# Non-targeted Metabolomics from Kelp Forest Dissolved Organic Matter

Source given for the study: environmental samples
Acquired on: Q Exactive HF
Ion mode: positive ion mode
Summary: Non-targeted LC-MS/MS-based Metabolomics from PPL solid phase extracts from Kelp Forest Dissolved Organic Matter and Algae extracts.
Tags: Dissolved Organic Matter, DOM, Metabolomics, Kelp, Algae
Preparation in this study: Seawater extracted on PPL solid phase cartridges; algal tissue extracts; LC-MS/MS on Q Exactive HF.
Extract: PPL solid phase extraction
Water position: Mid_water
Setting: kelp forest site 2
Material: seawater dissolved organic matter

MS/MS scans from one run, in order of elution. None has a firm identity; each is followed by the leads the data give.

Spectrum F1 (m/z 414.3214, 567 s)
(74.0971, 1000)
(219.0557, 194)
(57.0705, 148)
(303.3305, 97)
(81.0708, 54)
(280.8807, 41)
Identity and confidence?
Ion formula probably C23H44NO5+.
Fragment ions: 81.0708 C6H9+ | 74.0971 C4H12N+ | 57.0705 C4H9+

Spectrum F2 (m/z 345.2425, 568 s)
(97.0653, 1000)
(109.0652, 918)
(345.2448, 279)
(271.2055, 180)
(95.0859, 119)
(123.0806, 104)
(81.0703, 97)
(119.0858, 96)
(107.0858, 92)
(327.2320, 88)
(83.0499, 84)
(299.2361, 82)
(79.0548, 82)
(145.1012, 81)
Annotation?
[M+H]+ of C22H32O3; best candidate, uncertain: 3-oxo-23,24-bisnor-4-cholenoate, CC(C(=O)O)C1CCC2C3CCC4=CC(=O)CCC4(C)C3CCC12C. Likely class: Steroids and steroid derivatives.
Ranked candidates for C22H32O3 [M+H]+: 3-oxo-23,24-bisnor-4-cholenoate, CC(C(=O)O)C1CCC2C3CCC4=CC(=O)CCC4(C)C3CCC12C (53%) | CC(O)(C=O)C1CCC2C3CCC4=CC(=O)CCC4(C)C3CCC21C (6%) | Testosterone propionate, CCC(=O)OC1CCC2C3CC=C4CC(=O)CCC4(C)C3CCC12C (4%) | not listed (37%)
Fragment ions: 345.2448 C22H33O3+ precursor | 327.2320 C22H31O2+ (H2O lost) | 271.2055 C19H27O+ (C3H6O2 lost) | 145.1012 C11H13+ | 123.0806 C8H11O+ | 119.0858 C9H11+ | 109.0652 C7H9O+ | 107.0858 C8H11+ | 97.0653 C6H9O+ | 95.0859 C7H11+ | 83.0499 C5H7O+ | 81.0703 C6H9+ | 79.0548 C6H7+

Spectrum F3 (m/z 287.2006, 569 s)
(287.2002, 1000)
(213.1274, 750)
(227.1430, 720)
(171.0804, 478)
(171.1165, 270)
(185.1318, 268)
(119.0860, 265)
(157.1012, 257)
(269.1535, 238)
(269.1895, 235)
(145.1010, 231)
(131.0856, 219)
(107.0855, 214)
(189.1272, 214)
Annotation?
Ion C19H27O2+, likely [M+H]+ of C19H26O2; structure open.
Ranked candidates for C19H26O2 [M+H]+: 19-Nor-4-hydroxyabieta-8,11,13-trien-7-one, CC(C)c1ccc2c(c1)C(=O)CC1C(C)(O)CCCC21C (15%) | not listed (85%)
Fragment ions: 287.2002 C19H27O2+ precursor | 227.1430 C16H19O+ (C3H8O lost) | 213.1274 C15H17O+ (C4H10O lost) | 189.1272 C13H17O+ (C6H10O lost) | 171.1165 C13H15+ | 171.0804 C12H11O+ | 157.1012 C12H13+ | 145.1010 C11H13+ | 131.0856 C10H11+ | 119.0860 C9H11+ | 107.0855 C8H11+

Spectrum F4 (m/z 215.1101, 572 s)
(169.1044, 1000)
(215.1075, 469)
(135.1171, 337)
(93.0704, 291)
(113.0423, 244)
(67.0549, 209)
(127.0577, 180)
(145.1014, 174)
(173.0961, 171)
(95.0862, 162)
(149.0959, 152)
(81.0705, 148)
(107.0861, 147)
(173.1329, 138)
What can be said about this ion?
Ion C11H19O2S+, likely [M+H]+ of C11H18O2S; structure open.
Fragment ions: 169.1044 C10H17S+ (CH2O2 lost) | 149.0959 C10H13O+ (CH6OS lost) | 145.1014 C11H13+ (H6O2S lost) | 135.1171 C10H15+ (CH4O2S lost) | 127.0577 C7H11S+ (C4H8O2 lost) | 113.0423 C6H9S+ | 107.0861 C8H11+ | 95.0862 C7H11+ | 93.0704 C7H9+ | 81.0705 C6H9+ | 67.0549 C5H7+

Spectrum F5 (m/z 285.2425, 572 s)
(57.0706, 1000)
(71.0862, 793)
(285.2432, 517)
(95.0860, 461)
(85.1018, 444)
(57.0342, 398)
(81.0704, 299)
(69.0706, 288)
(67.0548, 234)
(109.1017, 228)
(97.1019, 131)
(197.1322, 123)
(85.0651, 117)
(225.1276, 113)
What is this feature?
Ion C17H33O3+, likely [M+H-H2O]+ of C17H34O4; structure open. Likely class: Glycerolipids.
Fragment ions: 285.2432 C17H33O3+ precursor | 109.1017 C8H13+ | 97.1019 C7H13+ | 95.0860 C7H11+ | 85.1018 C6H13+ | 85.0651 C5H9O+ | 81.0704 C6H9+ | 71.0862 C5H11+ | 69.0706 C5H9+ | 67.0548 C5H7+ | 57.0706 C4H9+ | 57.0342 C3H5O+

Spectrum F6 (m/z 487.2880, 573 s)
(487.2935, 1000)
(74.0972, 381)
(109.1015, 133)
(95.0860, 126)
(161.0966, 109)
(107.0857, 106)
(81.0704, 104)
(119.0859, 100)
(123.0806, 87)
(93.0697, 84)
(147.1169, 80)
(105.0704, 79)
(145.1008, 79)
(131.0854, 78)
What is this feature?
Small ions: 147.1169 C11H15+, 123.0806 C8H11O+, 119.0859 C9H11+, 109.1015 C8H13+, 107.0857 C8H11+, 105.0704 C8H9+, 95.0860 C7H11+, 93.0697 C7H9+, 81.0704 C6H9+. No formula scored well. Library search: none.

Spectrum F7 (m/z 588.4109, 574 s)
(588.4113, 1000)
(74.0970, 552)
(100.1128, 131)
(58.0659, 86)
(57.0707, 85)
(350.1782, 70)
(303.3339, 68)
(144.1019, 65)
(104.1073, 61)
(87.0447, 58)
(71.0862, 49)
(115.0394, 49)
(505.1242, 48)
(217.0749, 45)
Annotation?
Candidate ion formulas, none certain: C31H58NO9+ (score 0.57, explains 51%). Under C31H58NO9+: main product ions: 144.1019 C7H14NO2+, 115.0394 C5H7O3+, 104.1073 C5H14NO+, 100.1128 C6H14N+, 87.0447 C4H7O2+, 74.0970 C4H12N+, 71.0862 C5H11+, 58.0659 C3H8N+, 57.0707 C4H9+. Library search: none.

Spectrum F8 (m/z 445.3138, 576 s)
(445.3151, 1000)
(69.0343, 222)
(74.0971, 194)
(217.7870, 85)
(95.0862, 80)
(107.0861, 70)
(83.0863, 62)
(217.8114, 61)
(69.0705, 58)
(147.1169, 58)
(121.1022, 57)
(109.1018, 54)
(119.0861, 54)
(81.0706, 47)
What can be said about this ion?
Small ions: 147.1169 C11H15+, 119.0861 C9H11+, 109.1018 C8H13+, 107.0861 C8H11+, 95.0862 C7H11+, 81.0706 C6H9+, 74.0971 C4H12N+, 69.0705 C5H9+. No formula scored well. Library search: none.

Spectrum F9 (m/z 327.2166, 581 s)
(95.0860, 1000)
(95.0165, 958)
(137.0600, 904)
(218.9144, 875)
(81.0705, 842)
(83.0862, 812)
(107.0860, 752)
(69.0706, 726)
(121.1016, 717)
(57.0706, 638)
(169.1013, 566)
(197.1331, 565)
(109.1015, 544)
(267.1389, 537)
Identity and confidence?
Ion formula probably C18H31O5+.
Fragment ions: 197.1331 C15H17+ | 169.1013 C13H13+ | 137.0600 C8H9O2+ | 121.1016 C9H13+ | 109.1015 C8H13+ | 107.0860 C8H11+ | 95.0860 C7H11+ | 83.0862 C6H11+ | 81.0705 C6H9+ | 69.0706 C5H9+ | 57.0706 C4H9+

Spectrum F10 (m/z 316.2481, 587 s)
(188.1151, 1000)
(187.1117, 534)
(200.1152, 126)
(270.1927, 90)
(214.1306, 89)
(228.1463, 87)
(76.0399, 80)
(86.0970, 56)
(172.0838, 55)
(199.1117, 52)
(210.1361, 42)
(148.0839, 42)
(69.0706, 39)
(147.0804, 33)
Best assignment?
Small ions: 86.0970 C5H12N+, 76.0399 C2H6NO2+. No formula scored well. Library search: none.

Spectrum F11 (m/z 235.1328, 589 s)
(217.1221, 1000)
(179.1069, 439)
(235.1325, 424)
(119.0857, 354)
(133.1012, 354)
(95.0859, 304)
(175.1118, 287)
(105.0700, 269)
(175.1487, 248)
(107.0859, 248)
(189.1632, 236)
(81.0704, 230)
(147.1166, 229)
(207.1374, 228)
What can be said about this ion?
Ion C14H19O3+, likely [M+H]+ of C14H18O3; structure open.
Fragment ions: 235.1325 C14H19O3+ precursor | 217.1221 C14H17O2+ (H2O lost) | 179.1069 C11H15O2+ (C3H4O lost) | 175.1118 C12H15O+ (C2H4O2 lost) | 147.1166 C11H15+ (C3H4O3 lost) | 133.1012 C10H13+ | 119.0857 C9H11+ | 107.0859 C8H11+ | 105.0700 C8H9+ | 95.0859 C7H11+ | 81.0704 C6H9+

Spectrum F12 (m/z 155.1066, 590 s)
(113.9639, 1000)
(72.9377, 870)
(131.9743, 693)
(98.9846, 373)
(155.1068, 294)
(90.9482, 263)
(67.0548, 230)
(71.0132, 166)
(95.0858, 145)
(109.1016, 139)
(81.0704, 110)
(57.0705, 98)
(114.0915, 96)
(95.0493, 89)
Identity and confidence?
Ion C9H15O2+, likely [M+H]+ of C9H14O2; structure open. Much of the strong signal is not assigned to this ion.

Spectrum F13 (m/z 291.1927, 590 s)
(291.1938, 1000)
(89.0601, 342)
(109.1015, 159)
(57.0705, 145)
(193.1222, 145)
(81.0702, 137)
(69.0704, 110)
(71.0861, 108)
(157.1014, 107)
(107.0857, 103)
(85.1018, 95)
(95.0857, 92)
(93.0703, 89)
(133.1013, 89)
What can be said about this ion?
Small ions: 109.1015 C8H13+, 107.0857 C8H11+, 95.0857 C7H11+, 93.0703 C7H9+, 89.0601 C4H9O2+, 85.1018 C6H13+, 81.0702 C6H9+, 71.0861 C5H11+, 69.0704 C5H9+, 57.0705 C4H9+. Possible markers: 89.0601 (polyethylene glycol unit). No formula scored well. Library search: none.

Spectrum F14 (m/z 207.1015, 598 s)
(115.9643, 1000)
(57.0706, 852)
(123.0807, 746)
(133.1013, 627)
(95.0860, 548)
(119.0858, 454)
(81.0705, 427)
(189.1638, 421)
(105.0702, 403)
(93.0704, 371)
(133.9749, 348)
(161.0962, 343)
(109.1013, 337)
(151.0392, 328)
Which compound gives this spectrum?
The ion is C12H15O3+.
Fragment ions: 161.0962 C11H13O+ (CH2O2 lost) | 151.0392 C8H7O3+ (C4H8 lost) | 133.1013 C10H13+ (C2H2O3 lost) | 123.0807 C8H11O+ (C4H4O2 lost) | 119.0858 C9H11+ (C3H4O3 lost) | 109.1013 C8H13+ (C4H2O3 lost) | 105.0702 C8H9+ | 95.0860 C7H11+ | 93.0704 C7H9+ | 81.0705 C6H9+ | 57.0706 C4H9+

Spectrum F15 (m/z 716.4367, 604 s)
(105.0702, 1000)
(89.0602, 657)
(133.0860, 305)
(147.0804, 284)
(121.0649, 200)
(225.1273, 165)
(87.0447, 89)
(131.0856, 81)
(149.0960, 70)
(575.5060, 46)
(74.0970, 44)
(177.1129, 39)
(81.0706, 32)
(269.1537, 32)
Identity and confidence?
Ion formula probably C40H62NO10+.
Fragment ions: 225.1273 C16H17O+ | 149.0960 C10H13O+ | 147.0804 C10H11O+ | 131.0856 C10H11+ | 121.0649 C8H9O+ | 105.0702 C8H9+ | 87.0447 C4H7O2+

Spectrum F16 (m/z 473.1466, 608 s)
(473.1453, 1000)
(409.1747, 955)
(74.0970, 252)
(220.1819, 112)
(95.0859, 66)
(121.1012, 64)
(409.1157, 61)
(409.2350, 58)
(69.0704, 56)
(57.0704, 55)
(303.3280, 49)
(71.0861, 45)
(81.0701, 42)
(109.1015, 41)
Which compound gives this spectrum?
Small ions: 121.1012 C9H13+, 95.0859 C7H11+, 74.0970 C4H12N+, 69.0704 C5H9+, 57.0704 C4H9+. No formula scored well. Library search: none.

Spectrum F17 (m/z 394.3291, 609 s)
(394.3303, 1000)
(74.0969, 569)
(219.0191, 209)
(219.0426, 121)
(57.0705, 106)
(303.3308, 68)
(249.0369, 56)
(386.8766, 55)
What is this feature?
Small ions: 74.0969 C4H12N+, 57.0705 C4H9+. No formula scored well. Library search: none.

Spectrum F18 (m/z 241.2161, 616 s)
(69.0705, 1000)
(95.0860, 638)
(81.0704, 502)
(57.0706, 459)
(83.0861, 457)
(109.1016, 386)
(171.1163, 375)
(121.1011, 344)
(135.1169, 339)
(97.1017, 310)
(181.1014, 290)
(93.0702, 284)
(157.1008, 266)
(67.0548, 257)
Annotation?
Ion formula probably C15H29O2+. The call may need more than this one scan.
Fragment ions: 121.1011 C9H13+ | 109.1016 C8H13+ | 97.1017 C7H13+ | 95.0860 C7H11+ | 93.0702 C7H9+ | 83.0861 C6H11+ | 81.0704 C6H9+ | 69.0705 C5H9+ | 67.0548 C5H7+ | 57.0706 C4H9+

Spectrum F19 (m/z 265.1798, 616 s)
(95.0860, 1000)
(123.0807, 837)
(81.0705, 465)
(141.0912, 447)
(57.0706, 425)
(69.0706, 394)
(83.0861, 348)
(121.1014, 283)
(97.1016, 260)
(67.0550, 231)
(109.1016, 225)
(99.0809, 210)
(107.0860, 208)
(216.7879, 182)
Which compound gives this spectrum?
The ion is C16H25O3+. This scan alone may not settle the call.
Fragment ions: 141.0912 C8H13O2+ | 123.0807 C8H11O+ | 121.1014 C9H13+ | 109.1016 C8H13+ | 107.0860 C8H11+ | 99.0809 C6H11O+ | 97.1016 C7H13+ | 95.0860 C7H11+ | 83.0861 C6H11+ | 81.0705 C6H9+ | 69.0706 C5H9+ | 67.0550 C5H7+ | 57.0706 C4H9+

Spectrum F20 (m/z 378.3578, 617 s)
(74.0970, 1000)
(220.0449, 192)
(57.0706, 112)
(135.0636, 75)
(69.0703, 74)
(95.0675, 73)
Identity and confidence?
Ion formula probably C21H48NO4+.
Fragment ions: 69.0703 C5H9+ | 57.0706 C4H9+

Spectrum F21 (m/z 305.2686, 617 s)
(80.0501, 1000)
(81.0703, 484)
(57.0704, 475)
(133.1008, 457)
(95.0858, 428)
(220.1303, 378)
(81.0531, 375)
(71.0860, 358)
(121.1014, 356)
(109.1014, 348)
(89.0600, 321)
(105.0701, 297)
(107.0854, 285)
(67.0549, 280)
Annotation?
The ion is C17H37O4+. Likely class: Organooxygen compounds. This scan alone may not settle the call.
Fragment ions: 133.1008 C10H13+ | 121.1014 C9H13+ | 109.1014 C8H13+ | 107.0854 C8H11+ | 105.0701 C8H9+ | 95.0858 C7H11+ | 81.0703 C6H9+ | 71.0860 C5H11+ | 67.0549 C5H7+ | 57.0704 C4H9+

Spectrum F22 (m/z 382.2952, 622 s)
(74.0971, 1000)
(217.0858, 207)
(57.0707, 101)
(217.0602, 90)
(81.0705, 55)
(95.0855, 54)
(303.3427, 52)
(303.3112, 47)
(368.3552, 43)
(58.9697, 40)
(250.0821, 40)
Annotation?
Candidate ion formulas, none certain: C22H40NO4+ (score 0.77, explains 41%). Top candidate: [M+H]+ of C22H39NO4. Under C22H40NO4+: main product ions: 95.0855 C7H11+, 81.0705 C6H9+, 74.0971 C4H12N+, 57.0707 C4H9+. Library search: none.

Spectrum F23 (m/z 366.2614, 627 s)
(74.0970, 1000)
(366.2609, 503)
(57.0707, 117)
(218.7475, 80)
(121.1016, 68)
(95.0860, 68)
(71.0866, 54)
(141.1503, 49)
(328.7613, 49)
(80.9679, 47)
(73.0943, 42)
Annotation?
A weak lead: FA 17:0;O amide of glycine, C19H37NO4, [M+Na]+. This ion alone may not settle the call.
Fragment ions: 366.2609 C19H37NNaO4+ precursor | 121.1016 C9H13+ | 95.0860 C7H11+ | 74.0970 C4H12N+ | 71.0866 C5H11+ | 57.0707 C4H9+

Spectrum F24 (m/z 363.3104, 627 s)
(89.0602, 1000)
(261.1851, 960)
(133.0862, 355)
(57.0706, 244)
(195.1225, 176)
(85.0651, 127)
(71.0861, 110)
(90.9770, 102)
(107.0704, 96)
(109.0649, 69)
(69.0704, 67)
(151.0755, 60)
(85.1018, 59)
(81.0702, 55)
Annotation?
[M+H]+ of C20H42O5; a weak lead is 3,6,9,12-Tetraoxatetracosan-1-ol, CCCCCCCCCCCCOCCOCCOCCOCCO or something close to it. Likely class: Organooxygen compounds.
Ranked candidates for C20H42O5 [M+H]+: 3,6,9,12-Tetraoxatetracosan-1-ol, CCCCCCCCCCCCOCCOCCOCCOCCO (27%) | not listed (73%)
Fragment ions: 195.1225 C8H19O5+ | 109.0649 C7H9O+ | 107.0704 C4H11O3+ | 85.1018 C6H13+ | 85.0651 C5H9O+ | 81.0702 C6H9+ | 71.0861 C5H11+ | 69.0704 C5H9+ | 57.0706 C4H9+

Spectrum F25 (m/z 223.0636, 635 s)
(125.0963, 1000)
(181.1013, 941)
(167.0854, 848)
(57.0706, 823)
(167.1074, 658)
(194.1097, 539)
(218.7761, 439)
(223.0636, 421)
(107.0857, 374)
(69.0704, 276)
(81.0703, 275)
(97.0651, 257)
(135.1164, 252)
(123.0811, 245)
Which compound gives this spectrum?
Small ions: 125.0963 C8H13O+, 107.0857 C8H11+, 97.0651 C6H9O+, 81.0703 C6H9+, 69.0704 C5H9+. No formula scored well. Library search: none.

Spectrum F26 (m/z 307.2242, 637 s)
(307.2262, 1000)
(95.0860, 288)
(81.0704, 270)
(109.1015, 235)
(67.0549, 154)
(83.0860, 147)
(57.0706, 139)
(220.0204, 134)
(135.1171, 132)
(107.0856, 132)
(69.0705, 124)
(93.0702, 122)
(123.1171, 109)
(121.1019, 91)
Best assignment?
Ion C17H32NaO3+, likely [M+Na]+ of C17H32O3; structure open. This ion alone may not settle the call.
Fragment ions: 307.2262 C17H32NaO3+ precursor | 135.1171 C10H15+ | 123.1171 C9H15+ | 121.1019 C9H13+ | 109.1015 C8H13+ | 107.0856 C8H11+ | 95.0860 C7H11+ | 93.0702 C7H9+ | 83.0860 C6H11+ | 81.0704 C6H9+ | 69.0705 C5H9+ | 67.0549 C5H7+ | 57.0706 C4H9+

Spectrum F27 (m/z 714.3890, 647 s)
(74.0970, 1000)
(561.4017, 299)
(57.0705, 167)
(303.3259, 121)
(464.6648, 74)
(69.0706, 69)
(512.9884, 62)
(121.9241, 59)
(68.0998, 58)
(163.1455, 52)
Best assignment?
Small ions: 74.0970 C4H12N+, 57.0705 C4H9+. No formula scored well. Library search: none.

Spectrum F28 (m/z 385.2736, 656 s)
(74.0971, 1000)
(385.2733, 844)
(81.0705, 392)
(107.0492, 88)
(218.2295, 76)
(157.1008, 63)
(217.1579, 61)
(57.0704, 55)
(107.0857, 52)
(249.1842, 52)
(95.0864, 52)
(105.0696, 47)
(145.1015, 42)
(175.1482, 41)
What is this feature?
Ion formula probably C25H37O3+.

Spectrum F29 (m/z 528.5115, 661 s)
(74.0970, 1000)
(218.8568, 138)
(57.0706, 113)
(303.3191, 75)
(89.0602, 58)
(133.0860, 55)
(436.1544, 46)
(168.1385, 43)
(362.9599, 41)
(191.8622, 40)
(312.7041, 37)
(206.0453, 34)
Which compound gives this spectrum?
Small ions: 133.0860 C6H13O3+, 89.0602 C4H9O2+, 74.0970 C4H12N+. No formula scored well. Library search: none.
